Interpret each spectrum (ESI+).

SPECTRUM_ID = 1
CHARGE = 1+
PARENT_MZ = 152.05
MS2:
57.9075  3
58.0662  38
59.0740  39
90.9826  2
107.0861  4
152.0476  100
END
By mass alone: 58.0662 C3H8N+. RT 33.3 min.

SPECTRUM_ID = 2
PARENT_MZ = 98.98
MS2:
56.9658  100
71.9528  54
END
Reads as inorganic or metal-containing ion. This scan alone may not settle the call. Estimated probability 0.74. RT 33.4 min.

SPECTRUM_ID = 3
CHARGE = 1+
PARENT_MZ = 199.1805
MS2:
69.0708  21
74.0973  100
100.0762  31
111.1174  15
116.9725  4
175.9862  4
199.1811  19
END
By mass alone: 111.1174 C8H15+, 74.0973 C4H12N+, 69.0708 C5H9+. RT 33.4 min.

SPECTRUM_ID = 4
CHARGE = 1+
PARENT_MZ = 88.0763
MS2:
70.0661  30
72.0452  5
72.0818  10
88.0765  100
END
By mass alone: 72.0818 C4H10N+, 72.0452 C3H6NO+, 70.0661 C4H8N+. RT 33.5 min.

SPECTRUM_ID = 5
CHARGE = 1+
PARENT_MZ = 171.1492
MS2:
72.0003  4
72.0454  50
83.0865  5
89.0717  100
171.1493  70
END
By mass alone: 89.0717 C3H9N2O+, 72.0454 C3H6NO+. RT 33.5 min.

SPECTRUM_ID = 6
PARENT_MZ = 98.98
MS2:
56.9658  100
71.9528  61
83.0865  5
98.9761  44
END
Reads as inorganic or metal-containing ion. Estimated probability 0.80. RT 33.6 min.

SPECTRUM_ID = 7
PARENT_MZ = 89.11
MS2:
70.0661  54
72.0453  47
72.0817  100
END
By mass alone: 72.0817 C4H10N+. RT 33.6 min.

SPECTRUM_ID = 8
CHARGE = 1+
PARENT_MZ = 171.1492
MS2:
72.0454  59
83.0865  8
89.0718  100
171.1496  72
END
By mass alone: 89.0718 C3H9N2O+, 83.0865 C6H11+, 72.0454 C3H6NO+. RT 33.7 min.

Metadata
Source: Geodermatophilaceae_bacterium
Mass spectrometer: Q Exactive
Preparation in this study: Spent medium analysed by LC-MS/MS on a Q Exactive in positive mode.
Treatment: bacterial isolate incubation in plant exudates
Strain: URHA0031
Method: Q Exactive, positive mode, LC-MS/MS
Material: spent medium
Title: Avena isolates exudates uptake
Accession: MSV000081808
